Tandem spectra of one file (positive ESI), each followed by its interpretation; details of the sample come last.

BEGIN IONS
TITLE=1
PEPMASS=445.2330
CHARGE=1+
177.029 50 C4H11NaO4P+
179.068 192 C8H12NaO3+
180.071 16
231.040 26 C7H13NaO5P+
233.092 13 C8H19NaO4P+
259.034 179 C8H13NaO6P+
260.038 15
287.102 57 C11H21NaO5P+
315.096 212 C12H21NaO6P+
316.102 25
333.107 64 C12H23NaO7P+
343.165 73 C15H29NaO5P+
344.168 13
345.181 12
371.160 47 C16H29NaO6P+ loss of C4H10O
389.171 198 C16H31NaO7P+ loss of C4H8
390.174 35
445.233 999 precursor
END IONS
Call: [M+Na]+ of C20H39O7P; best candidate, uncertain: dibutyl 2-dibutoxyphosphorylbutanedioate, CCCCOC(=O)CC(C(=O)OCCCC)P(=O)(OCCCC)OCCCC. Elutes at 4.6 min.
Possible structures for C20H39O7P [M+Na]+ (probability): dibutyl 2-dibutoxyphosphorylbutanedioate, CCCCOC(=O)CC(C(=O)OCCCC)P(=O)(OCCCC)OCCCC (0.54); CC(C)COC(=O)CC(C(=O)OCC(C)C)P(=O)(OCC(C)C)OCC(C)C (in silico) (0.06); other (0.40)

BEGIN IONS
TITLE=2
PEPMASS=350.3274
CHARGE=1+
57.070 936 C4H9+
58.074 39
69.070 26
71.086 999 C5H11+
72.089 51
85.101 725 C6H13+
86.105 48
89.060 876
90.063 34
99.117 79 C7H15+
107.070 52 C4H11O3+
113.132 49 C8H17+
127.148 29
133.086 258
151.097 999 C6H15O4+
152.100 68
333.300 190 C19H41O4+ loss of NH3
334.303 47
END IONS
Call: [M+NH4]+ of C19H40O4; a weak lead is 2-[2-(2-tridecoxyethoxy)ethoxy]ethanol, CCCCCCCCCCCCCOCCOCCOCCO or something close to it. Elutes at 4.6 min.
Possible structures for C19H40O4 [M+NH4]+ (probability): 2-[2-(2-tridecoxyethoxy)ethoxy]ethanol, CCCCCCCCCCCCCOCCOCCOCCO (0.59); 2-[2-[2-(11-methyldodecoxy)ethoxy]ethoxy]ethanol, CC(C)CCCCCCCCCCOCCOCCOCCO (0.07); other (0.34)

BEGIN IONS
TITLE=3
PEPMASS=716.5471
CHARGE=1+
57.070 405 C4H9+
69.070 43 C5H9+
71.086 444 C5H11+
73.065 84 C4H9O+
83.086 53 C6H11+
85.101 324 C6H13+
87.044 152 C4H7O2+
89.060 999 C4H9O2+
90.063 40
99.117 35
103.039 151 C4H7O3+
117.091 86 C6H13O2+
131.070 49 C6H11O3+
133.086 641 C6H13O3+
134.089 35
177.112 169 C8H17O4+
221.139 30
447.347 53
END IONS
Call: [M+NH4]+ of C36H74O12; a weak lead is CCCCCCCCCCCCCCOCCOCCOCCOCCOCCOCCOCCOCCOCCOCCOCCO or something close to it. Class: Organooxygen compounds. Elutes at 4.6 min.
Possible structures for C36H74O12 [M+NH4]+ (probability): CCCCCCCCCCCCCCOCCOCCOCCOCCOCCOCCOCCOCCOCCOCCOCCO (0.56); other (0.44)

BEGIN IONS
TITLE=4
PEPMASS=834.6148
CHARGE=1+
57.070 316 C4H9+
69.070 30
71.086 331 C5H11+
73.065 91 C4H9O+
85.101 222 C6H13+
87.044 160 C4H7O2+
89.060 999 C4H9O2+
90.063 27
97.101 26
99.117 36
113.132 27
117.091 100 C6H13O2+
131.070 44 C6H11O3+
133.086 554 C6H13O3+
177.112 142 C8H17O4+
183.211 30
221.139 27
447.347 28
END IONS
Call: C41H88NO15+; most likely C41H84O15 as [M+NH4]+. No structure assigned. Class: Organooxygen compounds. Elutes at 4.6 min.
Possible structures for C41H84O15 [M+NH4]+ (probability): CCCCCCCCCCCCCOCCOCCOCCOCCOCCOCCOCCOCCOCCOCCOCCOCCOCCOCCO (0.28); CC(C)CCCCCCCCCCOCCOCCOCCOCCOCCOCCOCCOCCOCCOCCOCCOCCOCCOCCO (0.06); other (0.66)

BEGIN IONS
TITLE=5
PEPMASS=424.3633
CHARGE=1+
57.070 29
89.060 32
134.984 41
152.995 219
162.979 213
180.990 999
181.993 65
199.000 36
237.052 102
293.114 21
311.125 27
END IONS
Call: Ion formula probably C22H50NO6+. Some main peaks are unassigned, so the spectrum may be mixed. Elutes at 4.6 min.

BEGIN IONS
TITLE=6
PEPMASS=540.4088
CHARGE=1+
57.070 574 C4H9+
59.050 138 C3H7O+
69.070 68 C5H9+
71.086 619 C5H11+
85.101 422 C6H13+
87.044 268 C4H7O2+
89.060 882 C4H9O2+
99.117 63 C7H15+
103.039 999 C4H7O3+
103.075 190 C5H11O2+
131.070 95 C6H11O3+
133.086 573 C6H13O3+
147.065 110 C6H11O4+
177.112 149 C8H17O4+
207.123 63 C9H19O5+
235.117 63 C10H19O6+
341.181 72 C14H29O9+
447.347 77
END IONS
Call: [M+NH4]+ of C27H54O9; a weak lead is CCCCCCCCCCCCCOCCOCCOCCOCCOCCOCCOCC(=O)O or something close to it. Elutes at 4.6 min.
Possible structures for C27H54O9 [M+NH4]+ (probability): CCCCCCCCCCCCCOCCOCCOCCOCCOCCOCCOCC(=O)O (0.68); other (0.32)

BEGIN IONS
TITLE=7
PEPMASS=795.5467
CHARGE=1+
57.070 46 C4H9+
71.086 84 C5H11+
72.089 15
73.029 138 C3H5O2+
85.101 26 C6H13+
87.044 45 C4H7O2+
89.060 205 C4H9O2+
90.063 45
117.091 13 C6H13O2+
121.065 14 C8H9O+
133.086 86 C6H13O3+
134.089 47
177.114 13
291.234 20
447.345 17
594.072 13
668.736 12
795.545 999 precursor
END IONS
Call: C39H80NaO14+; most likely C39H80O14 as [M+Na]+. No structure assigned. Another ion of the same compound would help confirm this. Elutes at 4.7 min.

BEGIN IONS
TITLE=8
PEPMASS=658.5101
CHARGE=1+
57.070 326 C4H9+
69.070 33
71.086 352 C5H11+
73.065 68 C4H9O+
85.101 239 C6H13+
87.044 80 C4H7O2+
89.060 999 C4H9O2+
90.063 35
99.117 41 C7H15+
111.117 29
113.133 32
117.091 78 C6H13O2+
131.070 32
133.086 567 C6H13O3+
134.089 31
177.112 162 C8H17O4+
183.211 30
221.138 29
END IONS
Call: [M+NH4]+ of C33H68O11; a weak lead is C13-Alcohol-10-ethoxylate, CCCCCCCCCCCCCOCCOCCOCCOCCOCCOCCOCCOCCOCCOCCO or something close to it. Class: Organooxygen compounds. Elutes at 4.6 min.
Possible structures for C33H68O11 [M+NH4]+ (probability): C13-Alcohol-10-ethoxylate, CCCCCCCCCCCCCOCCOCCOCCOCCOCCOCCOCCOCCOCCOCCO (0.38); CC(C)CCCCCCCCCCOCCOCCOCCOCCOCCOCCOCCOCCOCCOCCO (0.04); other (0.58)

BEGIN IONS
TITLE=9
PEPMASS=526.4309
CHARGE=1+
57.070 457 C4H9+
69.070 55 C5H9+
71.086 461 C5H11+
73.065 39
85.101 319 C6H13+
87.044 48 C4H7O2+
89.060 999
90.063 41
99.117 52 C7H15+
111.117 43 C8H15+
113.132 40
117.091 40
133.086 652
134.089 39
177.112 182
221.138 40
327.201 109 C14H31O8+
509.405 85 C27H57O8+ loss of NH3
END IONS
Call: [M+NH4]+ of C27H56O8; a weak lead is CCCCCCCCCCCCCOCCOCCOCCOCCOCCOCCOCCO or something close to it. Elutes at 4.5 min.
Possible structures for C27H56O8 [M+NH4]+ (probability): CCCCCCCCCCCCCOCCOCCOCCOCCOCCOCCOCCO (0.69); CC(C)CCCCCCCCCCOCCOCCOCCOCCOCCOCCOCCO (0.04); other (0.27)

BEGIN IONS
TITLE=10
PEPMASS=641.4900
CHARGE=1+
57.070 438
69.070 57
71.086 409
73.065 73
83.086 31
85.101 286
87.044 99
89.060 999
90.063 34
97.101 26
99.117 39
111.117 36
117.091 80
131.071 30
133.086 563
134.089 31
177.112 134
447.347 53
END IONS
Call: Low-mass fragments fit 133.086 C6H13O3+, 117.091 C6H13O2+, 89.060 C4H9O2+, 87.044 C4H7O2+, 85.101 C6H13+, 73.065 C4H9O+, 71.086 C5H11+, 69.070 C5H9+, 57.070 C4H9+. Commonly read as 133.086 (polyethylene glycol unit), 89.060 (polyethylene glycol unit), though other structures fit. No formula scored well. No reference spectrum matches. Elutes at 4.5 min.

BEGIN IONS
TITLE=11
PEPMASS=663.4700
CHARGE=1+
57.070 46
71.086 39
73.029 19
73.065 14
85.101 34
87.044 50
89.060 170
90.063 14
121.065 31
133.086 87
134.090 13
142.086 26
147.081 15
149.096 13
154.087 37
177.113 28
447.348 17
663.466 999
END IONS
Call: Low-mass fragments fit 154.087 C8H12NO2+, 142.086 C7H12NO2+, 133.086 C6H13O3+, 121.065 C8H9O+, 89.060 C4H9O2+, 87.044 C4H7O2+, 85.101 C6H13+, 73.065 C4H9O+, 73.029 C3H5O2+, 71.086 C5H11+, 57.070 C4H9+. Commonly read as 133.086 (polyethylene glycol unit), 89.060 (polyethylene glycol unit), though other structures fit. No formula scored well. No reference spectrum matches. Elutes at 4.5 min.

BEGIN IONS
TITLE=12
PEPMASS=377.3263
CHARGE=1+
57.070 433 C4H9+
69.070 26
71.086 439 C5H11+
72.089 23
73.065 21
85.101 266 C6H13+
89.060 999
90.063 39
99.117 29
107.070 59 C4H11O3+
113.132 21
133.086 389
151.097 60 C6H15O4+
177.112 75
195.123 278 C8H19O5+
196.126 25
377.327 36 precursor
END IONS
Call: [M+H]+ of C21H44O5; a weak lead is 2-[2-[2-(2-tridecoxyethoxy)ethoxy]ethoxy]ethanol, CCCCCCCCCCCCCOCCOCCOCCOCCO or something close to it. Elutes at 4.7 min.
Possible structures for C21H44O5 [M+H]+ (probability): 2-[2-[2-(2-tridecoxyethoxy)ethoxy]ethoxy]ethanol, CCCCCCCCCCCCCOCCOCCOCCOCCO (0.58); other (0.42)

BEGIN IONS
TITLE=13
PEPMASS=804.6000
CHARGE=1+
57.070 328 C4H9+
69.070 33
71.086 379 C5H11+
73.065 96 C4H9O+
83.086 35
85.101 242 C6H13+
87.044 175 C4H7O2+
89.060 999 C4H9O2+
90.063 31
97.101 26
99.117 32
103.039 43 C4H7O3+
117.091 105 C6H13O2+
131.070 47 C6H11O3+
133.086 553 C6H13O3+
175.097 27
177.112 154 C8H17O4+
447.347 49
END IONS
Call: [M+NH4]+ of C40H82O14; a weak lead is CCCCCCCCCCCCCCOCCOCCOCCOCCOCCOCCOCCOCCOCCOCCOCCOCCOCCO or something close to it. Class: Organooxygen compounds. Elutes at 4.7 min.
Possible structures for C40H82O14 [M+NH4]+ (probability): CCCCCCCCCCCCCCOCCOCCOCCOCCOCCOCCOCCOCCOCCOCCOCCOCCOCCO (0.52); other (0.48)

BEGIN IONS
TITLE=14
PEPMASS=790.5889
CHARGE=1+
57.070 331 C4H9+
69.070 29
71.086 347 C5H11+
73.065 95 C4H9O+
83.086 25
85.101 234 C6H13+
87.044 141 C4H7O2+
89.060 999 C4H9O2+
90.063 30
99.117 37
113.132 32
117.091 95 C6H13O2+
131.070 39
133.086 554 C6H13O3+
134.089 27
177.112 151 C8H17O4+
183.211 35
221.139 28
END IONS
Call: C39H84NO14+; most likely C39H80O14 as [M+NH4]+. No structure assigned. Class: Organooxygen compounds. Elutes at 4.6 min.
Possible structures for C39H80O14 [M+NH4]+ (probability): CCCCCCCCCCCCCOCCOCCOCCOCCOCCOCCOCCOCCOCCOCCOCCOCCOCCO (0.26); CC(C)CCCCCCCCCCOCCOCCOCCOCCOCCOCCOCCOCCOCCOCCOCCOCCOCCO (0.05); other (0.69)

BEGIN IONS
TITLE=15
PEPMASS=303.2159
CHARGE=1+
57.070 84 C4H9+
71.013 162 C3H3O2+
89.023 999 C3H5O3+
90.027 32
145.086 233 C7H13O3+
END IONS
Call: [M+H]+ of C16H30O5; best candidate, uncertain: dibutyl 2-butoxybutanedioate, CCCCOC(=O)CC(OCCCC)C(=O)OCCCC. Elutes at 4.6 min.
Possible structures for C16H30O5 [M+H]+ (probability): dibutyl 2-butoxybutanedioate, CCCCOC(=O)CC(OCCCC)C(=O)OCCCC (0.60); bis(2-methylpropyl) 2-(2-methylpropoxy)butanedioate, CC(C)COC(=O)CC(OCC(C)C)C(=O)OCC(C)C (0.09); other (0.31)

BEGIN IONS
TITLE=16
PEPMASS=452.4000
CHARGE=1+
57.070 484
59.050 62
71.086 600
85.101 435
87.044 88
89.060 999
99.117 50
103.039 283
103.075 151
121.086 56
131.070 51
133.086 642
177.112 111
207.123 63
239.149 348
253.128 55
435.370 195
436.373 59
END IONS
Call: Low-mass fragments fit 133.086 C6H13O3+, 131.070 C6H11O3+, 121.086 C5H13O3+, 103.075 C5H11O2+, 103.039 C4H7O3+, 99.117 C7H15+, 89.060 C4H9O2+, 87.044 C4H7O2+, 85.101 C6H13+, 71.086 C5H11+, 59.050 C3H7O+, 57.070 C4H9+. Commonly read as 133.086 (polyethylene glycol unit), 89.060 (polyethylene glycol unit), though other structures fit. No formula scored well. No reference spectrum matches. Elutes at 4.7 min.

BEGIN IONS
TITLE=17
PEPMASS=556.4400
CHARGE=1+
57.070 267 C4H9+
71.086 251 C5H11+
73.065 69 C4H9O+
85.101 181 C6H13+
87.044 52 C4H7O2+
89.060 999 C4H9O2+
90.063 37
97.101 34
99.117 29
111.117 26
117.091 55 C6H13O2+
133.086 457 C6H13O3+
134.089 28
177.112 133 C8H17O4+
257.247 46 C16H33O2+
301.273 25
447.347 29
539.415 27
END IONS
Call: Likely Octaethylene glycol monododecyl ether, CCCCCCCCCCCCOCCOCCOCCOCCOCCOCCOCCOCCO or a close isomer (C28H58O9, [M+NH4]+). Elutes at 4.6 min.
Possible structures for C28H58O9 [M+NH4]+ (probability): Octaethylene glycol monododecyl ether, CCCCCCCCCCCCOCCOCCOCCOCCOCCOCCOCCOCCO (0.74); other (0.26)

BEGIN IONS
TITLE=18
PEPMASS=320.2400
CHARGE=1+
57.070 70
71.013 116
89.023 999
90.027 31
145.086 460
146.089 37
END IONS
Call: Low-mass fragments fit 89.023 C3H5O3+, 71.013 C3H3O2+, 57.070 C4H9+. No formula scored well. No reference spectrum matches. Elutes at 4.6 min.

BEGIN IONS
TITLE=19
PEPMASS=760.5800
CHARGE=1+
57.070 350 C4H9+
69.070 41 C5H9+
71.086 383 C5H11+
73.065 74 C4H9O+
83.086 40 C6H11+
85.101 273 C6H13+
87.044 150 C4H7O2+
89.060 999 C4H9O2+
90.063 32
99.117 35
103.039 45 C4H7O3+
117.091 80 C6H13O2+
131.071 44 C6H11O3+
133.086 530 C6H13O3+
134.089 30
177.112 165 C8H17O4+
184.074 47
447.347 48
END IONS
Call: [M+NH4]+ of C38H78O13; a weak lead is CCCCCCCCCCCCCCOCCOCCOCCOCCOCCOCCOCCOCCOCCOCCOCCOCCO or something close to it. Elutes at 4.7 min.
Possible structures for C38H78O13 [M+NH4]+ (probability): CCCCCCCCCCCCCCOCCOCCOCCOCCOCCOCCOCCOCCOCCOCCOCCOCCO (0.53); other (0.47)

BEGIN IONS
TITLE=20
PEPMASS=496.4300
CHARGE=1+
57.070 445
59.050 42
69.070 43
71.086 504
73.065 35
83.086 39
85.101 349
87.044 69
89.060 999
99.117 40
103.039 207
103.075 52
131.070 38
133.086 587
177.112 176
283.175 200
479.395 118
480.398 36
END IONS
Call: Low-mass fragments fit 133.086 C6H13O3+, 103.075 C5H11O2+, 103.039 C4H7O3+, 89.060 C4H9O2+, 87.044 C4H7O2+, 85.101 C6H13+, 71.086 C5H11+, 57.070 C4H9+. Commonly read as 133.086 (polyethylene glycol unit), 89.060 (polyethylene glycol unit), though other structures fit. No formula scored well. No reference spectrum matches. Elutes at 4.7 min.

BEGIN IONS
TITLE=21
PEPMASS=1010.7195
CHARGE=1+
57.070 346 C4H9+
69.070 26
71.086 383 C5H11+
73.029 26
73.065 112 C4H9O+
85.101 231 C6H13+
87.044 241 C4H7O2+
89.060 999 C4H9O2+
90.063 29
99.117 35
113.133 25
117.091 134 C6H13O2+
131.070 54 C6H11O3+
133.086 526 C6H13O3+
175.097 29
177.112 122 C8H17O4+
183.211 27
447.346 47 C28H47O4+
END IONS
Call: C49H104NO19+; most likely C49H100O19 as [M+NH4]+. No structure assigned. Elutes at 4.5 min.
Possible structures for C49H100O19 [M+NH4]+ (probability): CCCCCCCCCCCCCOCCOCCOCCOCCOCCOCCOCCOCCOCCOCCOCCOCCOCCOCCOCCOCCOCCOCCO (0.18); CC(C)CCCCCCCCCCOCCOCCOCCOCCOCCOCCOCCOCCOCCOCCOCCOCCOCCOCCOCCOCCOCCOCCO (0.05); other (0.77)

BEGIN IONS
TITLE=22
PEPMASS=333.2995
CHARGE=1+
57.070 999 C4H9+
58.074 40
69.070 28
71.086 927 C5H11+
72.089 51
85.101 612 C6H13+
86.105 36
89.060 793
90.063 30
99.117 39
107.070 41 C4H11O3+
113.132 22
133.086 158
149.060 135
150.063 20
151.097 410 C6H15O4+
152.100 23
END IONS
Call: [M+H]+ of C19H40O4; a weak lead is 2-[2-(2-tridecoxyethoxy)ethoxy]ethanol, CCCCCCCCCCCCCOCCOCCOCCO or something close to it. Class: Organooxygen compounds. Elutes at 4.6 min.
Possible structures for C19H40O4 [M+H]+ (probability): 2-[2-(2-tridecoxyethoxy)ethoxy]ethanol, CCCCCCCCCCCCCOCCOCCOCCO (0.65); 2-[2-[2-(11-methyldodecoxy)ethoxy]ethoxy]ethanol, CC(C)CCCCCCCCCCOCCOCCOCCO (0.04); other (0.31)

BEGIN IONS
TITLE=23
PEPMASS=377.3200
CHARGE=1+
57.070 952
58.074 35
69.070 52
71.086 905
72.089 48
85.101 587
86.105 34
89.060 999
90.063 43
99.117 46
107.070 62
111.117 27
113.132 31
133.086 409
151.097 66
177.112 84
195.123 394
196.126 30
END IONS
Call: Low-mass fragments fit 133.086 C6H13O3+, 107.070 C4H11O3+, 89.060 C4H9O2+, 85.101 C6H13+, 71.086 C5H11+, 69.070 C5H9+, 57.070 C4H9+. Commonly read as 133.086 (polyethylene glycol unit), 89.060 (polyethylene glycol unit), though other structures fit. No formula scored well. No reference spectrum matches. Elutes at 4.5 min.

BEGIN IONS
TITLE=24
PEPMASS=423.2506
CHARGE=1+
134.984 38
152.995 190 C3H6O5P+
162.979 199 C4H4O5P+
180.990 999 C4H6O6P+
181.993 41
199.000 36
237.052 115 C8H14O6P+
293.115 28
311.125 33
END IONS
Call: [M+H]+ of C20H39O7P; best candidate, uncertain: dibutyl 2-dibutoxyphosphorylbutanedioate, CCCCOC(=O)CC(C(=O)OCCCC)P(=O)(OCCCC)OCCCC. Class: Organic phosphonic acids and derivatives. Elutes at 4.6 min.
Possible structures for C20H39O7P [M+H]+ (probability): dibutyl 2-dibutoxyphosphorylbutanedioate, CCCCOC(=O)CC(C(=O)OCCCC)P(=O)(OCCCC)OCCCC (0.63); other (0.37)

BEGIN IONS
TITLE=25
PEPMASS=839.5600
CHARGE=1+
57.070 200 C4H9+
71.086 177 C5H11+
72.089 53
73.065 31 C4H9O+
83.086 31 C6H11+
85.101 128 C6H13+
87.044 59 C4H7O2+
89.060 479
90.063 163
91.064 61
133.086 203
135.090 35
175.111 36
177.112 29
213.906 31
542.605 34
557.910 33
839.571 999
END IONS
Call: Ion formula probably C48H81NaO8P+. Another ion of the same compound would help confirm this. Elutes at 4.5 min.

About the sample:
Sample origin: Homo sapiens
MS platform: Q Exactive
Method: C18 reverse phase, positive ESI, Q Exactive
Material: oral cavity swab
Extract: ethanol-water (9:1)
Time: day 3
